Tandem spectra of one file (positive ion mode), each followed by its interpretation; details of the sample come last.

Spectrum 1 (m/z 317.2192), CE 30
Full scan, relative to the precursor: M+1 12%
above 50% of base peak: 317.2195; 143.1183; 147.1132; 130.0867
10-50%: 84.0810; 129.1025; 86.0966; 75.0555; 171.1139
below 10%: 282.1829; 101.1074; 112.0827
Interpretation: [M+H]+ of C14H28N4O4; a weak lead is glycylisoleucyllysine, CCC(C)C(NC(=O)CN)C(=O)NC(CCCCN)C(=O)O or something close to it. Likely class: Polypeptides. Eluted at 9.2 min.
Possible structures for C14H28N4O4 [M+H]+ (probability): glycylisoleucyllysine, CCC(C)C(NC(=O)CN)C(=O)NC(CCCCN)C(=O)O: 9%; glycylleucyllysine, CC(C)CC(NC(=O)CN)C(=O)NC(CCCCN)C(=O)O: 4%; none of these: 87%
Peak formulas, by exact mass: 75.0555 C2H7N2O+; 84.0810 C5H10N+; 86.0966 C5H12N+; 129.1025 C6H13N2O+ (loss of C8H16N2O3); 130.0867 C6H12NO2+ (loss of C8H17N3O2); 143.1183 C7H15N2O+ (loss of C7H14N2O3); 147.1132 C6H15N2O2+ (loss of C8H14N2O2); 171.1139 C8H15N2O2+ (loss of C6H14N2O2); 317.2195 C14H29N4O4+ precursor

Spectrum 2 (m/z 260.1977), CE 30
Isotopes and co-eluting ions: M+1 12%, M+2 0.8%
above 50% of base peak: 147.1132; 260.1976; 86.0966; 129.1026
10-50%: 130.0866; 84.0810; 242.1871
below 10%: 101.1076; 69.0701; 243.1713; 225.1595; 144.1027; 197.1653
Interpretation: Likely formula C12H25N3O3 ([M+H]+, ion C12H26N3O3+). Likely class: Carboxylic acids and derivatives. Eluted at 9.2 min.
Possible structures for C12H25N3O3 [M+H]+ (probability): isoleucyl-lysine, CCC(C)C(N)C(=O)NC(CCCCN)C(=O)O: 20%; leucyllysine, CC(C)CC(N)C(=O)NC(CCCCN)C(=O)O: 12%; none of these: 68%
Peak formulas, by exact mass: 84.0810 C5H10N+ (loss of C7H16N2O3); 86.0966 C5H12N+ (loss of C7H14N2O3); 129.1026 C6H13N2O+ (loss of C6H13NO2); 130.0866 C6H12NO2+ (loss of C6H14N2O); 147.1132 C6H15N2O2+ (loss of C6H11NO); 242.1871 C12H24N3O2+ (loss of H2O); 260.1976 C12H26N3O3+ precursor

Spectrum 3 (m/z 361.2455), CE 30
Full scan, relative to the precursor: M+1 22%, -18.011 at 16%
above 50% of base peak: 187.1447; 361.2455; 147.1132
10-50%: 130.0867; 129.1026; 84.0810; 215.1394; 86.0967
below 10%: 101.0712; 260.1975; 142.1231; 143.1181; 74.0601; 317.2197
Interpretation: Likely formula C16H32N4O5 ([M+H]+, ion C16H33N4O5+). Likely class: Polypeptides. Eluted at 9.2 min.
Possible structures for C16H32N4O5 [M+H]+ (probability): threonylisoleucyllysine, CCC(C)C(NC(=O)C(N)C(C)O)C(=O)NC(CCCCN)C(=O)O: 18%; threonylleucyllysine, CC(C)CC(NC(=O)C(N)C(C)O)C(=O)NC(CCCCN)C(=O)O: 5%; none of these: 77%
Peak formulas, by exact mass: 84.0810 C5H10N+; 86.0967 C5H12N+; 101.0712 C4H9N2O+; 129.1026 C6H13N2O+; 130.0867 C6H12NO2+; 142.1231 C8H16NO+; 143.1181 C7H15N2O+; 147.1132 C6H15N2O2+; 187.1447 C9H19N2O2+ (loss of C7H14N2O3); 215.1394 C10H19N2O3+ (loss of C6H14N2O2); 260.1975 C12H26N3O3+ (loss of C4H7NO2); 361.2455 C16H33N4O5+ precursor

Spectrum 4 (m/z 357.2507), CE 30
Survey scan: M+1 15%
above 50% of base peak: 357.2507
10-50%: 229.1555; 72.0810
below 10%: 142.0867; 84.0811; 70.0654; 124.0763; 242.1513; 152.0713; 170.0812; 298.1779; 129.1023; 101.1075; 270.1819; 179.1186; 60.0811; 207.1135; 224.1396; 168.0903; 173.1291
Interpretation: Likely formula C17H32N4O4 ([M+H]+, ion C17H33N4O4+). This spectrum alone may not be enough to confirm it. Eluted at 9.3 min.
Peak formulas, by exact mass: 60.0811 C3H10N+; 70.0654 C4H8N+; 72.0810 C4H10N+; 84.0811 C5H10N+; 101.1075 C5H13N2+; 124.0763 C7H10NO+; 129.1023 C6H13N2O+; 142.0867 C7H12NO2+; 152.0713 C8H10NO2+; 170.0812 C8H12NO3+ (loss of C9H21N3O); 173.1291 C8H17N2O2+ (loss of C9H16N2O2); 179.1186 C10H15N2O+ (loss of C7H18N2O3); 224.1396 C11H18N3O2+ (loss of C6H15NO2); 229.1555 C11H21N2O3+ (loss of C6H12N2O); 242.1513 C11H20N3O3+ (loss of C6H13NO); 270.1819 C13H24N3O3+ (loss of C4H9NO); 357.2507 C17H33N4O4+ precursor

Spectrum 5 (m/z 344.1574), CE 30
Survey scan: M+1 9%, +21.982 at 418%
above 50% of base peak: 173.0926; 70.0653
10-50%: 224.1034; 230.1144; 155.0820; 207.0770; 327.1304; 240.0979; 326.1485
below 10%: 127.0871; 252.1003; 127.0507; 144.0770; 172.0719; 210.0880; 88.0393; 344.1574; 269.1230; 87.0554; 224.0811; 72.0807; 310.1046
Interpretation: [M+H]+ of C13H21N5O6; a weak lead is NCC(=O)NCC(=O)NCC(=O)N1CCCC1C(=O)NCC(=O)O or something close to it. Likely class: Polypeptides. Eluted at 9.3 min.
Possible structures for C13H21N5O6 [M+H]+ (probability): NCC(=O)NCC(=O)NCC(=O)N1CCCC1C(=O)NCC(=O)O: 50%; NCC(=O)NCC(=O)NCC(=O)NCC(=O)N1CCCC1C(=O)O: 6%; none of these: 44%
Peak formulas, by exact mass: 70.0653 C4H8N+; 88.0393 C3H6NO2+; 127.0507 C5H7N2O2+; 127.0871 C6H11N2O+; 144.0770 C5H10N3O2+; 155.0820 C7H11N2O2+ (loss of C6H11N3O4); 172.0719 C6H10N3O3+ (loss of C7H12N2O3); 173.0926 C7H13N2O3+ (loss of C6H9N3O3); 207.0770 C10H11N2O3+ (loss of C3H11N3O3); 210.0880 C9H12N3O3+ (loss of C4H10N2O3); 224.1034 C10H14N3O3+ (loss of C3H8N2O3); 230.1144 C9H16N3O4+ (loss of C4H6N2O2); 240.0979 C10H14N3O4+ (loss of C3H8N2O2); 327.1304 C13H19N4O6+ (loss of NH3); 344.1574 C13H22N5O6+ precursor

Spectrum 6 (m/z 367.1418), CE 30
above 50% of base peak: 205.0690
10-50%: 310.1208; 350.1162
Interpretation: Likely formula C13H21N5O6 ([M+Na]+, ion C13H21N5NaO6+). The selected precursor is its M+1 isotope peak. The spectrum may be mixed. Eluted at 9.3 min.

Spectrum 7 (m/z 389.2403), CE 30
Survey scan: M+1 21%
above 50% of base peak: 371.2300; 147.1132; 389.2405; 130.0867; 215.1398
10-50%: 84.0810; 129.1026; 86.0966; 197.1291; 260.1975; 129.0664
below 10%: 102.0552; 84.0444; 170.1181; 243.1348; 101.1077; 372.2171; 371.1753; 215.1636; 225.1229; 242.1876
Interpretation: Likely formula C17H32N4O6 ([M+H]+, ion C17H33N4O6+). Likely class: Polypeptides. Eluted at 9.3 min.
Possible structures for C17H32N4O6 [M+H]+ (probability): glutamylleucyllysine, CC(C)CC(NC(=O)C(N)CCC(=O)O)C(=O)NC(CCCCN)C(=O)O: 8%; glutamylisoleucyllysine, CCC(C)C(NC(=O)C(N)CCC(=O)O)C(=O)NC(CCCCN)C(=O)O: 3%; none of these: 89%
Peak formulas, by exact mass: 84.0444 C4H6NO+; 84.0810 C5H10N+; 86.0966 C5H12N+; 102.0552 C4H8NO2+; 129.0664 C5H9N2O2+; 129.1026 C6H13N2O+; 130.0867 C6H12NO2+; 147.1132 C6H15N2O2+; 170.1181 C9H16NO2+; 197.1291 C10H17N2O2+ (loss of C7H16N2O4); 215.1398 C10H19N2O3+ (loss of C7H14N2O3); 260.1975 C12H26N3O3+ (loss of C5H7NO3); 371.2300 C17H31N4O5+ (loss of H2O); 389.2405 C17H33N4O6+ precursor

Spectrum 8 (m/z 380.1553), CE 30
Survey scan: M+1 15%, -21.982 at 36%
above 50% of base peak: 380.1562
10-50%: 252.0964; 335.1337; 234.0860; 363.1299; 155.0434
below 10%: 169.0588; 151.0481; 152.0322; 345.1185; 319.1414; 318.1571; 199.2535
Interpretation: Tentative composition C14H23N5NaO6+. Eluted at 9.3 min.
Peak formulas, by exact mass: 151.0481 C5H8N2NaO2+; 152.0322 C5H7NNaO3+; 155.0434 C4H8N2NaO3+; 169.0588 C5H10N2NaO3+; 234.0860 C9H13N3NaO3+ (loss of C5H10N2O3); 252.0964 C9H15N3NaO4+ (loss of C5H8N2O2); 335.1337 C13H20N4NaO5+ (loss of CH3NO); 380.1562 C14H23N5NaO6+ precursor

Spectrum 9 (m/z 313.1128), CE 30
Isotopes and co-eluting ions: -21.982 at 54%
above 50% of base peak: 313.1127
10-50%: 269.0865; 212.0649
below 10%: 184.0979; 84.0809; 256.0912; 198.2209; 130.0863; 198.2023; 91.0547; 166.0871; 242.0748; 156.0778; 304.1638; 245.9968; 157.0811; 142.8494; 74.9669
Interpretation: Likely formula C10H18N4O6 ([M+Na]+, ion C10H18N4NaO6+). Likely class: Carboxylic acids and derivatives. This ion alone may not settle the call. Eluted at 9.4 min.
Peak formulas, by exact mass: 84.0809 C5H10N+; 91.0547 C7H7+; 130.0863 C6H12NO2+ (loss of C4H6N3NaO4); 166.0871 C9H12NO2+ (loss of CH6N3NaO4); 184.0979 C9H14NO3+ (loss of CH4N3NaO3); 212.0649 C6H11N3NaO4+ (loss of C4H7NO2); 242.0748 C7H13N3NaO5+ (loss of C3H5NO); 256.0912 C8H15N3NaO5+ (loss of C2H3NO); 269.0865 C8H14N4NaO5+ (loss of C2H4O); 313.1127 C10H18N4NaO6+ precursor

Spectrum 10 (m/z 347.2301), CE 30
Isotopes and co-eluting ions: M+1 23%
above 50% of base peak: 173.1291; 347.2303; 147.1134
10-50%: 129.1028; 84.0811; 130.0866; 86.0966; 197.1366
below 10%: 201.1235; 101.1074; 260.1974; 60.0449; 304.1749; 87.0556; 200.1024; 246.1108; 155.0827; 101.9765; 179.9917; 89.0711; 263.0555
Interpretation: [M+H]+ of C15H30N4O5; a weak lead is isoleucylseryllysine, CCC(C)C(N)C(=O)NC(CO)C(=O)NC(CCCCN)C(=O)O or something close to it. Likely class: Polypeptides. Eluted at 9.4 min.
Peak formulas, by exact mass: 84.0811 C5H10N+; 86.0966 C5H12N+; 129.1028 C6H13N2O+; 130.0866 C6H12NO2+; 147.1134 C6H15N2O2+; 173.1291 C8H17N2O2+ (loss of C7H14N2O3); 201.1235 C9H17N2O3+ (loss of C6H14N2O2); 347.2303 C15H31N4O5+ precursor

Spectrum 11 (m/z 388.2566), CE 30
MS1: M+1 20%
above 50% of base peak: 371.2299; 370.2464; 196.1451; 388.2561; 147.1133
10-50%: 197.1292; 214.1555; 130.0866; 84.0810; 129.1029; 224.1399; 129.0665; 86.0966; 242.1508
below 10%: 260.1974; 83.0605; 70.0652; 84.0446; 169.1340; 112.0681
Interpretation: Likely formula C17H33N5O5 ([M+H]+, ion C17H34N5O5+). Likely class: Polypeptides. Eluted at 9.4 min.
Possible structures for C17H33N5O5 [M+H]+ (probability): glutaminylleucyllysine, CC(C)CC(NC(=O)C(N)CCC(N)=O)C(=O)NC(CCCCN)C(=O)O: 21%; glutaminylisoleucyllysine, CCC(C)C(NC(=O)C(N)CCC(N)=O)C(=O)NC(CCCCN)C(=O)O: 16%; none of these: 63%
Peak formulas, by exact mass: 70.0652 C4H8N+; 83.0605 C4H7N2+; 84.0446 C4H6NO+; 84.0810 C5H10N+; 86.0966 C5H12N+; 129.0665 C5H9N2O2+; 129.1029 C6H13N2O+; 130.0866 C6H12NO2+; 147.1133 C6H15N2O2+; 169.1340 C9H17N2O+; 196.1451 C10H18N3O+ (loss of C7H16N2O4); 197.1292 C10H17N2O2+ (loss of C7H17N3O3); 214.1555 C10H20N3O2+ (loss of C7H14N2O3); 224.1399 C11H18N3O2+ (loss of C6H16N2O3); 242.1508 C11H20N3O3+ (loss of C6H14N2O2); 260.1974 C12H26N3O3+ (loss of C5H8N2O2); 370.2464 C17H32N5O4+ (loss of H2O); 371.2299 C17H31N4O5+ (loss of NH3); 388.2561 C17H34N5O5+ precursor

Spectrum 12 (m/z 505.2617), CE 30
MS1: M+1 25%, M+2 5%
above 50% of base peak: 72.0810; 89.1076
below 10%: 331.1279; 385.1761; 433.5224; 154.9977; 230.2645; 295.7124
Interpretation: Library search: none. Tentative formulas, best first: C19H41N2O13+ (score 0.19, explains 76%). Small ions: 89.1076 C4H13N2+, 72.0810 C4H10N+. Eluted at 9.4 min.

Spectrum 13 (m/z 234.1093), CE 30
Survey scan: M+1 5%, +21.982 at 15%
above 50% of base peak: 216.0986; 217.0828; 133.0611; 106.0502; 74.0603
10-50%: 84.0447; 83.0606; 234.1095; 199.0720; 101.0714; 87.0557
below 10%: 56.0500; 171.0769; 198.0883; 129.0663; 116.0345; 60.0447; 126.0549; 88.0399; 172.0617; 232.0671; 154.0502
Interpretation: [M+H]+ of C8H15N3O5; a weak lead is Glutaminyl-serine, NC(=O)CCC(N)C(=O)NC(CO)C(=O)O or something close to it. Likely class: Carboxylic acids and derivatives. Eluted at 9.4 min.
Possible structures for C8H15N3O5 [M+H]+ (probability): Glutaminyl-serine, NC(=O)CCC(N)C(=O)NC(CO)C(=O)O: 54%; none of these: 46%
Peak formulas, by exact mass: 56.0500 C3H6N+ (loss of C5H10N2O5); 74.0603 C3H8NO+ (loss of C5H8N2O4); 83.0606 C4H7N2+ (loss of C4H9NO5); 84.0447 C4H6NO+ (loss of C4H10N2O4); 87.0557 C3H7N2O+ (loss of C5H9NO4); 101.0714 C4H9N2O+ (loss of C4H7NO4); 106.0502 C3H8NO3+ (loss of C5H8N2O2); 129.0663 C5H9N2O2+ (loss of C3H7NO3); 133.0611 C4H9N2O3+ (loss of C4H7NO2); 171.0769 C7H11N2O3+ (loss of CH5NO2); 198.0883 C8H12N3O3+ (loss of 2 H2O); 199.0720 C8H11N2O4+ (loss of H2O + NH3); 216.0986 C8H14N3O4+ (loss of H2O); 217.0828 C8H13N2O5+ (loss of NH3); 234.1095 C8H16N3O5+ precursor

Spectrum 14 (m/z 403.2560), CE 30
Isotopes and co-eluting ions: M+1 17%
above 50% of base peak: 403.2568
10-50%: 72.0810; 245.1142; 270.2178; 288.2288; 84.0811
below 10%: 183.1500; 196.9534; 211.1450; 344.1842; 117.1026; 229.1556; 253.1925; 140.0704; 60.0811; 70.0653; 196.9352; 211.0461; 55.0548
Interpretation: Tentative composition C18H35N4O6+. Eluted at 9.5 min.
Peak formulas, by exact mass: 60.0811 C3H10N+; 70.0653 C4H8N+; 72.0810 C4H10N+; 84.0811 C5H10N+; 117.1026 C5H13N2O+; 140.0704 C7H10NO2+; 183.1500 C10H19N2O+; 211.1450 C11H19N2O2+ (loss of C7H16N2O4); 229.1556 C11H21N2O3+ (loss of C7H14N2O3); 245.1142 C10H17N2O5+ (loss of C8H18N2O); 253.1925 C14H25N2O2+ (loss of C4H10N2O4); 270.2178 C14H28N3O2+ (loss of C4H7NO4); 288.2288 C14H30N3O3+ (loss of C4H5NO3); 403.2568 C18H35N4O6+ precursor

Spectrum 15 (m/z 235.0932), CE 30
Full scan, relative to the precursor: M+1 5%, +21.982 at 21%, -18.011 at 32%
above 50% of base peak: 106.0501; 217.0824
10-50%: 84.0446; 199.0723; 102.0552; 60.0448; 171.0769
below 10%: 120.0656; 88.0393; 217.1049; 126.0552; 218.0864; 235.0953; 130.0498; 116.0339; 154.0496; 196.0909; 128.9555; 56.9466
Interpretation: [M+H]+ of C8H14N2O6; a weak lead is H-glu-ser-oh, NC(CCC(=O)O)C(=O)NC(CO)C(=O)O or something close to it. Likely class: Carboxylic acids and derivatives. Eluted at 9.5 min.
Possible structures for C8H14N2O6 [M+H]+ (probability): H-glu-ser-oh, NC(CCC(=O)O)C(=O)NC(CO)C(=O)O: 68%; NC(CCC(=O)NC(CO)C(=O)O)C(=O)O: 3%; none of these: 29%
Peak formulas, by exact mass: 60.0448 C2H6NO+ (loss of C6H9NO5); 84.0446 C4H6NO+ (loss of C4H9NO5); 102.0552 C4H8NO2+ (loss of C4H7NO4); 106.0501 C3H8NO3+ (loss of C5H7NO3); 120.0656 C4H10NO3+ (loss of C4H5NO3); 171.0769 C7H11N2O3+ (loss of CH2O2 + H2O); 199.0723 C8H11N2O4+ (loss of 2 H2O); 217.0824 C8H13N2O5+ (loss of H2O); 235.0953 C8H15N2O6+ precursor

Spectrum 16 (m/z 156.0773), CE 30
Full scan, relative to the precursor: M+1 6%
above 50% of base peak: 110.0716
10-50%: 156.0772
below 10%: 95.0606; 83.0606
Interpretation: [M+H]+ of C6H9N3O2; a weak lead is histidine, NC(Cc1c[nH]cn1)C(=O)O or something close to it. Likely class: Carboxylic acids and derivatives. Eluted at 9.6 min.
Possible structures for C6H9N3O2 [M+H]+ (probability): histidine, NC(Cc1c[nH]cn1)C(=O)O: 47%; none of these: 53%
Peak formulas, by exact mass: 95.0606 C5H7N2+ (loss of CH3NO2); 110.0716 C5H8N3+ (loss of CH2O2); 156.0772 C6H10N3O2+ precursor

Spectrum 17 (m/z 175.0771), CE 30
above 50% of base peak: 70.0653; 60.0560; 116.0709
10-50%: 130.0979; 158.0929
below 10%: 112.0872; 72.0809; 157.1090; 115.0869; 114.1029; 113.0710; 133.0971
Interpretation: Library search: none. No formula scored well. Small ions: 130.0979 C5H12N3O+, 112.0872 C5H10N3+. The spectrum may be mixed. Eluted at 9.6 min.

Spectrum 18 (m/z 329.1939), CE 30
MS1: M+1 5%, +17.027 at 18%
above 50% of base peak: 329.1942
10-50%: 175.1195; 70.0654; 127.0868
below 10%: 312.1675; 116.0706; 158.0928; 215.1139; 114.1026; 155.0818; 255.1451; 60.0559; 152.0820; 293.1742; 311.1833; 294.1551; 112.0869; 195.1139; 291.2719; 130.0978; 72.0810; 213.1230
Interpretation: Likely H-Gly-Pro-Arg-OH, NCC(=O)N1CCCC1C(=O)NC(CCCN=C(N)N)C(=O)O or a close isomer (C13H24N6O4, [M+H]+). Likely class: Polypeptides. Eluted at 9.7 min.
Possible structures for C13H24N6O4 [M+H]+ (probability): H-Gly-Pro-Arg-OH, NCC(=O)N1CCCC1C(=O)NC(CCCN=C(N)N)C(=O)O: 74%; none of these: 26%
Peak formulas, by exact mass: 70.0654 C4H8N+; 112.0869 C5H10N3+; 114.1026 C5H12N3+; 116.0706 C5H10NO2+; 127.0868 C6H11N2O+; 152.0820 C7H10N3O+ (loss of C6H15N3O3); 155.0818 C7H11N2O2+ (loss of C6H14N4O2); 158.0928 C6H12N3O2+ (loss of C7H13N3O2); 175.1195 C6H15N4O2+ (loss of C7H10N2O2); 215.1139 C8H15N4O3+ (loss of C5H10N2O); 255.1451 C11H19N4O3+ (loss of C2H6N2O); 311.1833 C13H23N6O3+ (loss of H2O); 312.1675 C13H22N5O4+ (loss of NH3); 329.1942 C13H25N6O4+ precursor

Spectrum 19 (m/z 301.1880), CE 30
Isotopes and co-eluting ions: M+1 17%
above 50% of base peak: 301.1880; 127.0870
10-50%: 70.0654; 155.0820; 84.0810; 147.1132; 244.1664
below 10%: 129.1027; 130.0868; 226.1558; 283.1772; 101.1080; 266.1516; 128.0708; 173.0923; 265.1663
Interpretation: [M+H]+ of C13H24N4O4; a weak lead is glycylprolyllysine, NCCCCC(NC(=O)C1CCCN1C(=O)CN)C(=O)O or something close to it. Likely class: Polypeptides. Eluted at 9.7 min.
Possible structures for C13H24N4O4 [M+H]+ (probability): glycylprolyllysine, NCCCCC(NC(=O)C1CCCN1C(=O)CN)C(=O)O: 54%; none of these: 46%
Peak formulas, by exact mass: 70.0654 C4H8N+; 84.0810 C5H10N+; 101.1080 C5H13N2+; 127.0870 C6H11N2O+ (loss of C7H14N2O3); 129.1027 C6H13N2O+ (loss of C7H12N2O3); 130.0868 C6H12NO2+ (loss of C7H13N3O2); 147.1132 C6H15N2O2+ (loss of C7H10N2O2); 155.0820 C7H11N2O2+ (loss of C6H14N2O2); 226.1558 C11H20N3O2+ (loss of C2H5NO2); 244.1664 C11H22N3O3+ (loss of C2H3NO); 283.1772 C13H23N4O3+ (loss of H2O); 301.1880 C13H25N4O4+ precursor

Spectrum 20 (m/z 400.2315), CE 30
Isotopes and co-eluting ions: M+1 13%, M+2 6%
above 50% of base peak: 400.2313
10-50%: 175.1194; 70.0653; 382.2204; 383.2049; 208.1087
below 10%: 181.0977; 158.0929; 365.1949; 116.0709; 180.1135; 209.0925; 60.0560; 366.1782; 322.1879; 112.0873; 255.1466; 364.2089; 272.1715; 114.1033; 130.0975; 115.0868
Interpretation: [M+H]+ of C16H29N7O5; a weak lead is glutaminylprolylarginine, NC(=O)CCC(N)C(=O)N1CCCC1C(=O)NC(CCCN=C(N)N)C(=O)O or something close to it. Likely class: Polypeptides. Eluted at 9.7 min.
Possible structures for C16H29N7O5 [M+H]+ (probability): glutaminylprolylarginine, NC(=O)CCC(N)C(=O)N1CCCC1C(=O)NC(CCCN=C(N)N)C(=O)O: 65%; none of these: 35%
Peak formulas, by exact mass: 70.0653 C4H8N+; 112.0873 C5H10N3+; 114.1033 C5H12N3+; 115.0868 C5H11N2O+; 116.0709 C5H10NO2+; 130.0975 C5H12N3O+; 158.0929 C6H12N3O2+; 175.1194 C6H15N4O2+; 180.1135 C9H14N3O+; 181.0977 C9H13N2O2+; 208.1087 C10H14N3O2+ (loss of C6H16N4O3); 209.0925 C10H13N2O3+ (loss of C6H17N5O2); 255.1466 C11H19N4O3+ (loss of C5H11N3O2); 272.1715 C11H22N5O3+ (loss of C5H8N2O2); 322.1879 C15H24N5O3+ (loss of CH6N2O2); 365.1949 C16H25N6O4+ (loss of H2O + NH3); 382.2204 C16H28N7O4+ (loss of H2O); 383.2049 C16H27N6O5+ (loss of NH3); 400.2313 C16H30N7O5+ precursor

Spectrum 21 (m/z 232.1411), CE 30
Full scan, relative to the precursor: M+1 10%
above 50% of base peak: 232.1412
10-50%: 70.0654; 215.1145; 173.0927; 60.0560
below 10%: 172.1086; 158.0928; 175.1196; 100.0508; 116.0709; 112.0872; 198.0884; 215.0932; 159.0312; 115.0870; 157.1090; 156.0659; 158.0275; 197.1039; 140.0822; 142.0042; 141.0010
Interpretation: [M+H]+ of C8H17N5O3; a weak lead is Gly-Arg, N=C(N)NCCCC(NC(=O)CN)C(=O)O or something close to it. Likely class: Carboxylic acids and derivatives. Eluted at 9.9 min.
Possible structures for C8H17N5O3 [M+H]+ (probability): Gly-Arg, N=C(N)NCCCC(NC(=O)CN)C(=O)O: 64%; Arginylglycine, N=C(N)NCCCC(N)C(=O)NCC(=O)O: 3%; none of these: 33%
Peak formulas, by exact mass: 70.0654 C4H8N+ (loss of C4H10N4O3); 100.0508 C3H6N3O+ (loss of C5H12N2O2); 112.0872 C5H10N3+ (loss of C3H8N2O3); 115.0870 C5H11N2O+ (loss of C3H7N3O2); 116.0709 C5H10NO2+ (loss of C3H8N4O); 140.0822 C6H10N3O+ (loss of C2H8N2O2); 157.1090 C6H13N4O+ (loss of C2H5NO2); 158.0928 C6H12N3O2+ (loss of C2H6N2O); 172.1086 C7H14N3O2+ (loss of CH4N2O); 173.0927 C7H13N2O3+ (loss of CH5N3); 175.1196 C6H15N4O2+ (loss of C2H3NO); 197.1039 C8H13N4O2+ (loss of H2O + NH3); 215.1145 C8H15N4O3+ (loss of NH3); 232.1412 C8H18N5O3+ precursor

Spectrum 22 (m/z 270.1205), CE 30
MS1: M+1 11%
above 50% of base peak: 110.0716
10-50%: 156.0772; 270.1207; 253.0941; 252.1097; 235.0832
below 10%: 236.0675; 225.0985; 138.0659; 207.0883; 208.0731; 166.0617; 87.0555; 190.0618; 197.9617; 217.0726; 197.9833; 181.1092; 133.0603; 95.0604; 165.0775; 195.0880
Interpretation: [M+H]+ of C10H15N5O4; a weak lead is Histidinyl-Asparagine, NC(=O)CC(NC(=O)C(N)Cc1cnc[nH]1)C(=O)O or something close to it. Likely class: Carboxylic acids and derivatives. Eluted at 9.9 min.
Possible structures for C10H15N5O4 [M+H]+ (probability): Histidinyl-Asparagine, NC(=O)CC(NC(=O)C(N)Cc1cnc[nH]1)C(=O)O: 7%; Asparaginyl-Histidine, NC(=O)CC(N)C(=O)NC(Cc1c[nH]cn1)C(=O)O: 6%; none of these: 87%
Peak formulas, by exact mass: 110.0716 C5H8N3+ (loss of C5H8N2O4); 138.0659 C6H8N3O+ (loss of C4H8N2O3); 156.0772 C6H10N3O2+ (loss of C4H6N2O2); 207.0883 C9H11N4O2+ (loss of CH5NO2); 225.0985 C9H13N4O3+ (loss of CH3NO); 235.0832 C10H11N4O3+ (loss of H2O + NH3); 252.1097 C10H14N5O3+ (loss of H2O); 253.0941 C10H13N4O4+ (loss of NH3); 270.1207 C10H16N5O4+ precursor

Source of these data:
Source: Homo sapiens
Acquired on: Thermo Q Exactive Plus Orbitrap
Time: time point 7
Material: jejunum lumen supernatant
Method: HILIC, positive mode
This injection: factor: Time point 7
Study: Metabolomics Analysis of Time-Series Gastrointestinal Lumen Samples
